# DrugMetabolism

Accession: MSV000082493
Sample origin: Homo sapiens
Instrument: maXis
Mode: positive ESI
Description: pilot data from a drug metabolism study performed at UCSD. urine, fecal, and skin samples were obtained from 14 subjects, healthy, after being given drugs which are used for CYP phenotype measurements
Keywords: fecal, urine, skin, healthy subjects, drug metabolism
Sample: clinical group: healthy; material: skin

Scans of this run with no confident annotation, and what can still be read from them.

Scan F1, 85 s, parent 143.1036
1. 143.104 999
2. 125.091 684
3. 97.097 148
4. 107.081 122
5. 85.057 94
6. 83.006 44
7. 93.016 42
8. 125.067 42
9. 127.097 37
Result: Tentative composition C6H16NaO2+. This ion alone may not settle the call.

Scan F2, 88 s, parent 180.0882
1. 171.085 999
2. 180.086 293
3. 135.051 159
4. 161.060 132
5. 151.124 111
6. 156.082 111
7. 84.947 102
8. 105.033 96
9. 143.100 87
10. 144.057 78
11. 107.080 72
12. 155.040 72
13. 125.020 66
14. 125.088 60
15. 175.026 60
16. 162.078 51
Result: Tentative composition C6H14NO5+. Possibly formed in the source. Some main peaks are unassigned, so the spectrum may be mixed.

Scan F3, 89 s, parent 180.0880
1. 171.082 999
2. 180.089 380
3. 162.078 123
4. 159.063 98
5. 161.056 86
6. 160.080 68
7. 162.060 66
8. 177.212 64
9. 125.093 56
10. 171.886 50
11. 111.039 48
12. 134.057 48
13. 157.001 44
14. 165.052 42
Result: Tentative composition C6H14NO5+. Possibly formed in the source. Some main peaks are unassigned, so the spectrum may be mixed.

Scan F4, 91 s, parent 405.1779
1. 245.070 999 C16H9N2O+ (C8H16O3 lost)
2. 359.166 418
3. 263.077 416
4. 199.064 370
5. 163.074 221 C10H11O2+
6. 405.182 174 precursor
7. 235.082 163
8. 181.054 132
9. 217.083 128 C13H13O3+ (C11H12N2O lost)
10. 247.066 109
11. 246.078 102
12. 303.085 102
13. 341.160 98
14. 227.061 93
15. 250.154 70
16. 247.042 65
17. 313.007 65
18. 328.104 65
19. 244.943 63
20. 403.061 63
21. 217.050 60 C12H9O4+ (C12H16N2 lost)
22. 283.017 60
23. 288.057 60
24. 300.063 60
25. 242.082 58
26. 155.000 56
27. 183.120 56
28. 237.088 53
29. 258.105 53
30. 286.094 51
31. 269.292 49
32. 215.072 46
33. 260.997 46
34. 264.088 46
35. 361.186 46 C23H25N2O2+ (CO2 lost)
36. 310.097 44
Result: Tentative composition C24H25N2O4+. This scan alone may not settle the call. Estimated probability 0.63.

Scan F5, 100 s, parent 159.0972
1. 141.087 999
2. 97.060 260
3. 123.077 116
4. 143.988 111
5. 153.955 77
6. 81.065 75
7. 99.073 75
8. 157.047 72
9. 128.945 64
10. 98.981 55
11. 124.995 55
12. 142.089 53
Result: Losses from the precursor: H2O to 141.087, 2 H2O to 123.077.

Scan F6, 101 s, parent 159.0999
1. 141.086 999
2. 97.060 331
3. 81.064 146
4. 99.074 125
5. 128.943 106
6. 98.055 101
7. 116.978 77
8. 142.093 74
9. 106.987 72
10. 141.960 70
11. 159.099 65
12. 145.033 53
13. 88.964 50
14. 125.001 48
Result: Ion formula C8H15O3+; adduct and structure open. This scan alone may not settle the call.

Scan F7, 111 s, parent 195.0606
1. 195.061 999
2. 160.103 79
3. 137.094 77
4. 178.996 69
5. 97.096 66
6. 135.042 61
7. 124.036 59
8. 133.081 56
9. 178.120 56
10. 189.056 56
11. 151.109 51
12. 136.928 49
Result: Tentative composition C8H12NaO4+. This scan alone may not settle the call.

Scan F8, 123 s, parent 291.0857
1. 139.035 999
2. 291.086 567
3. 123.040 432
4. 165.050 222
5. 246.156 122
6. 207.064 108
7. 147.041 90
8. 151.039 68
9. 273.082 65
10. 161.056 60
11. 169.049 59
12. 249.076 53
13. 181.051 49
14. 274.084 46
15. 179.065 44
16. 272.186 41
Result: Ion formula C15H15O6+; adduct and structure open. This scan alone may not settle the call. Some main peaks are unassigned, so the spectrum may be mixed.

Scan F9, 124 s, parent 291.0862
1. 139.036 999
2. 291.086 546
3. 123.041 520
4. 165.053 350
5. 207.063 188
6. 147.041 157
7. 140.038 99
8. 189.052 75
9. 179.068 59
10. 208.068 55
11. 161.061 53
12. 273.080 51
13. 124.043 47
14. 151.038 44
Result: Ion formula C15H15O6+; adduct and structure open. This scan alone may not settle the call. Some main peaks are unassigned, so the spectrum may be mixed.

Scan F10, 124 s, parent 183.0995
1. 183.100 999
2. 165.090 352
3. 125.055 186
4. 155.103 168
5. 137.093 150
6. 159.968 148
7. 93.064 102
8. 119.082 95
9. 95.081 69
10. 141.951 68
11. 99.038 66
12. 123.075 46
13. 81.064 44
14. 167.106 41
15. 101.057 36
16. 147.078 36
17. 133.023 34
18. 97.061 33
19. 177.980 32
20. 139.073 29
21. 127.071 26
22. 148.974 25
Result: Tentative composition C10H15O3+.

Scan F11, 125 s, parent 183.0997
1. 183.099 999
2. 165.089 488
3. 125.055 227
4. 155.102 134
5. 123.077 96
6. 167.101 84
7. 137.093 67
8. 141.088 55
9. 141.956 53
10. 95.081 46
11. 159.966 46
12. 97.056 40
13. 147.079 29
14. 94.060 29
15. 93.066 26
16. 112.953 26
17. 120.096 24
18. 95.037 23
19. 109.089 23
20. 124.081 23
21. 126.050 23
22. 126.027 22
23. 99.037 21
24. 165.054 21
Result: Tentative composition C10H15O3+.

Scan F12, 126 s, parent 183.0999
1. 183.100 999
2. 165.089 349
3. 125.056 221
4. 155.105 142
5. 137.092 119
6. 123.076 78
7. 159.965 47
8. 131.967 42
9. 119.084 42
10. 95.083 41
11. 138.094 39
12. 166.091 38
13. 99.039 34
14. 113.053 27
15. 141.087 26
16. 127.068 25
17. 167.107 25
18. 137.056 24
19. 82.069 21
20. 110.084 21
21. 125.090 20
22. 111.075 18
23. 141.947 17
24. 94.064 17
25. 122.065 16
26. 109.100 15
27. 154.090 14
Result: Tentative composition C10H15O3+.

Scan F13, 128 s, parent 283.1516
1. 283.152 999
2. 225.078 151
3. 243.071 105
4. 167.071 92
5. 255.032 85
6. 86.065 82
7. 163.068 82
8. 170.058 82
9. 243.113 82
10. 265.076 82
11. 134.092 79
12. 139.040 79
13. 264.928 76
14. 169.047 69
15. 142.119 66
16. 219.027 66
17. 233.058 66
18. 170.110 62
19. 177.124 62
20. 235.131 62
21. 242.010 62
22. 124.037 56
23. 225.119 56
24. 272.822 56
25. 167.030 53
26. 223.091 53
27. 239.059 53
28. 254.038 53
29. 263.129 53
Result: Tentative composition C15H23O5+. This scan alone may not settle the call.

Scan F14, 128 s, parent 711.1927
1. 291.085 999 C15H15O6+
2. 289.071 390 C15H13O6+
3. 271.062 237 C15H11O5+
4. 247.055 210
5. 409.093 203
6. 711.193 174 precursor
7. 427.104 171
8. 579.139 121
9. 248.063 97
10. 423.121 92 C27H19O5+
11. 139.033 86
12. 301.073 86 C9H17O11+
13. 290.081 85
14. 292.074 79
15. 283.054 74
16. 303.086 74 C16H15O6+
17. 411.091 73 C18H19O11+
18. 287.048 70
19. 336.095 67
20. 366.141 62
21. 161.058 59 C10H9O2+
22. 285.074 56 C16H13O5+
23. 299.062 56 C9H15O11+
24. 541.135 56 C27H25O12+ (C8H10O4 lost)
25. 373.095 54 C12H21O13+
26. 511.003 54
27. 421.119 53
28. 293.085 50 C11H17O9+
29. 365.132 50 C29H17+
30. 423.072 50
31. 182.046 47
32. 428.081 47
33. 429.111 47
34. 540.965 47
35. 581.157 47 C30H29O12+ (C5H6O4 lost)
36. 239.060 45
Result: C35H35O16+; most likely C35H34O16 as [M+H]+. No structure assigned. This scan alone may not settle the call. Estimated probability 0.92.
Candidates for C35H34O16 [M+H]+, with the chance of each: Oc1cc(O)c2c(c1)OC(c1ccc(O)c(O)c1)C(OC1OCC(O)C(O)C1O)C2c1c(O)cc(O)c2c1OC(c1ccc(O)c(O)c1)C(O)C2 (in silico): 0.08; Oc1cc(O)c2c(c1)OC(c1ccc(O)c(O)c1)C(O)C2c1c(OC2OCC(O)C(O)C2O)cc(O)c2c1OC(c1ccc(O)c(O)c1)C(O)C2: 0.07; not listed: 0.85

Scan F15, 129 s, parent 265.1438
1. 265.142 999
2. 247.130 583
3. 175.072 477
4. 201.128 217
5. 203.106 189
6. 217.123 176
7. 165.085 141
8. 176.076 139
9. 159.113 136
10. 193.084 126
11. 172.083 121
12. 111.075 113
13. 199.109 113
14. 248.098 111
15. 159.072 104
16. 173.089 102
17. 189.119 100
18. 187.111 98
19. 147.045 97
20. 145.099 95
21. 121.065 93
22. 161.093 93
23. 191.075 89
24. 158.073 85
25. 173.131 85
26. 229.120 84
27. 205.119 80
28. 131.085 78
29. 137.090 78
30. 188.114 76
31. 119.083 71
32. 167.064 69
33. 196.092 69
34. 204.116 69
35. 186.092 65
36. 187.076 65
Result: Ion formula C15H21O4+; adduct and structure open.
